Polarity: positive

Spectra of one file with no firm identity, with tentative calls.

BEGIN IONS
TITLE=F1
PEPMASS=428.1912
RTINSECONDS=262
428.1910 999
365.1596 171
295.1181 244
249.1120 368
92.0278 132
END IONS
C20H30NO9+; most likely C20H26O9 as [M+NH4]+. No structure assigned. Estimated probability 0.70.
Peaks: 428.1910 precursor; 365.1596 C19H25O7+ (loss of CH5NO2); 295.1181 C15H19O6+; 249.1120 C14H17O4+

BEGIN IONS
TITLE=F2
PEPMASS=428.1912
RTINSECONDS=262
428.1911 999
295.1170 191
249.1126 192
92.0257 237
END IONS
Best ion formula, uncertain: C20H30NO9+. Estimated probability 0.70.
Peaks: 428.1911 precursor; 295.1170 C15H19O6+; 249.1126 C14H17O4+; 92.0257 C6H4O+•

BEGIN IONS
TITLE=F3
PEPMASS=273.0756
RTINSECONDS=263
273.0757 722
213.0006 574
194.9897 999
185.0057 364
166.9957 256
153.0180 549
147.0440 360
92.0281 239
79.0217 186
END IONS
C15H13O5+; most likely C15H12O5 as [M+H]+. No structure assigned. Much of the strong signal is not assigned to this ion.

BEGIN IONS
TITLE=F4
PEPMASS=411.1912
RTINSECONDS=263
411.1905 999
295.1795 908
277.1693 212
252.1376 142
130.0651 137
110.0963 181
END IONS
C23H27N2O5+; most likely C23H26N2O5 as [M+H]+. No structure assigned.

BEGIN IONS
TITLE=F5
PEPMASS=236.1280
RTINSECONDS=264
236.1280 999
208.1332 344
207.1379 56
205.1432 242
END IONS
Best ion formula, uncertain: C13H18NO3+. Estimated probability 0.84.
Peaks: 236.1280 precursor; 208.1332 C12H18NO2+ (loss of CO)

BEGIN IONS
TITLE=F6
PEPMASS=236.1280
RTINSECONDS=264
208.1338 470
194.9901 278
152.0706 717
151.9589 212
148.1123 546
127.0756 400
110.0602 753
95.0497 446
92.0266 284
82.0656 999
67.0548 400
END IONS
C13H18NO3+; most likely C13H17NO3 as [M+H]+. No structure assigned. Estimated probability 0.84.
Peaks: 208.1338 C12H18NO2+ (loss of CO); 152.0706 C8H10NO2+ (loss of C5H8O); 148.1123 C10H14N+ (loss of C3H4O3); 127.0756 C7H11O2+; 110.0602 C6H8NO+; 95.0497 C6H7O+; 92.0266 C6H4O+•; 82.0656 C5H8N+; 67.0548 C5H7+

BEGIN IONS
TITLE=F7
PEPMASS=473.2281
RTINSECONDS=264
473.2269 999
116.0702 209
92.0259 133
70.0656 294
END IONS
Best ion formula, uncertain: C25H33N2O7+. Estimated probability 0.58.
Peaks: 473.2269 precursor; 116.0702 C5H10NO2+; 92.0259 C6H4O+•; 70.0656 C4H8N+

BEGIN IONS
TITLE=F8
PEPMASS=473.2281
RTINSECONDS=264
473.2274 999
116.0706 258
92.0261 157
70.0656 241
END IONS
Best ion formula, uncertain: C25H33N2O7+. Estimated probability 0.58.
Peaks: 473.2274 precursor; 116.0706 C5H10NO2+; 92.0261 C6H4O+•; 70.0656 C4H8N+

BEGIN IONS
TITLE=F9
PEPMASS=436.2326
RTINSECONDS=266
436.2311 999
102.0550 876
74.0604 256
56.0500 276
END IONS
Best ion formula, uncertain: C23H34NO7+. Estimated probability 0.86.
Peaks: 436.2311 precursor; 102.0550 C4H8NO2+; 74.0604 C3H8NO+; 56.0500 C3H6N+

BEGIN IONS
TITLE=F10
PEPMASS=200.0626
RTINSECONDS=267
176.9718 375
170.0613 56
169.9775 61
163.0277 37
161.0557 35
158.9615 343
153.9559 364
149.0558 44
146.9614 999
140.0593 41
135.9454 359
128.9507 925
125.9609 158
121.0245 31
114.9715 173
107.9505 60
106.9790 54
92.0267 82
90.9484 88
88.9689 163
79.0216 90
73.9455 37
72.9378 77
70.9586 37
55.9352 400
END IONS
Likely inorganic or metal-containing ion. Estimated probability 0.80.

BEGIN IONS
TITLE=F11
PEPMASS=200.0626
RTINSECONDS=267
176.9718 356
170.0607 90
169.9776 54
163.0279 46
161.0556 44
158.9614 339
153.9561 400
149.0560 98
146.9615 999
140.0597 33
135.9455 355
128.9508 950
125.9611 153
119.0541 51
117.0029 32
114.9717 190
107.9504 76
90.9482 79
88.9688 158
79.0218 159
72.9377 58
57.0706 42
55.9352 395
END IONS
Likely inorganic or metal-containing ion. Estimated probability 0.80.

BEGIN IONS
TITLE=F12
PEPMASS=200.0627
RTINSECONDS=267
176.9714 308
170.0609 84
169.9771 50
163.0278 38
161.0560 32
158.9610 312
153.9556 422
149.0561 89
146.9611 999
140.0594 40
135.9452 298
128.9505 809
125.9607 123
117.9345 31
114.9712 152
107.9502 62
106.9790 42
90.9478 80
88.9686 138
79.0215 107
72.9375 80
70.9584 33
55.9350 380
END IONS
Likely inorganic or metal-containing ion. Estimated probability 0.80.

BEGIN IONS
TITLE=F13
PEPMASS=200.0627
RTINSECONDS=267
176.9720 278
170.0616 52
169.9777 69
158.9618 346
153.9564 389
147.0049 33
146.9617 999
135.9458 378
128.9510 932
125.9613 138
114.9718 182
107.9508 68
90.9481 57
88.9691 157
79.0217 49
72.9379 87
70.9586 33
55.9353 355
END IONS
Likely inorganic or metal-containing ion. Estimated probability 0.80.

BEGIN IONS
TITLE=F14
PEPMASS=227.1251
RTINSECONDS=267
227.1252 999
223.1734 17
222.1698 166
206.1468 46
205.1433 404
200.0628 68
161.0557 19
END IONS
The ion is C10H20NaO4+. This ion alone may not settle the call.

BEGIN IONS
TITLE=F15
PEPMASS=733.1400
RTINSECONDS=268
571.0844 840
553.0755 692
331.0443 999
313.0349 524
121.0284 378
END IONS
Best ion formula, uncertain: C36H29O17+. Estimated probability 0.89.
Structure candidates for C36H28O17 [M+H]+, most likely first: O=c1cc(-c2ccc(O)c(Oc3cc(O)c4c(=O)c(OC5OC(CO)C(O)C(O)C5O)c(-c5ccc(O)c(O)c5)oc4c3)c2)oc2cc(O)cc(O)c12: 0.13; none of these: 0.87
Peaks: 553.0755 C30H17O11+; 331.0443 C16H11O8+; 313.0349 C16H9O7+; 121.0284 C7H5O2+

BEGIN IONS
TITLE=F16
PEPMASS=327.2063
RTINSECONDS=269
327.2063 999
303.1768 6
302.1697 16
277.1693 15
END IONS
Best ion formula, uncertain: C20H27N2O2+.

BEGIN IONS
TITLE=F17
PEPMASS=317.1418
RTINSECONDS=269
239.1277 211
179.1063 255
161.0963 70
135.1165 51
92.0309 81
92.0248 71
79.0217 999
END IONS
Candidate ion formulas, none certain: C15H25O5S+, score 0.80. Under C15H25O5S+: peaks explained: 239.1277 C13H19O4+, 179.1063 C11H15O2+, 161.0963 C11H13O+, 135.1165 C10H15+, 79.0217 C2H7OS+. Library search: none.

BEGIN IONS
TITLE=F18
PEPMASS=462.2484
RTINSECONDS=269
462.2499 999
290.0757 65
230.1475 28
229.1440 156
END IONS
Best ion formula, uncertain: C25H36NO7+. Estimated probability 0.54.
Peaks: 462.2499 precursor; 229.1440 C12H21O4+

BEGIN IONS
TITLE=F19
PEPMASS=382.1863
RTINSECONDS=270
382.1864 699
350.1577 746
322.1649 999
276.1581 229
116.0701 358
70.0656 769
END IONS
Neutral losses: C2H4O2 to 322.1649. By mass alone: 116.0701 C5H10NO2+, 70.0656 C4H8N+. No formula scored well. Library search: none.
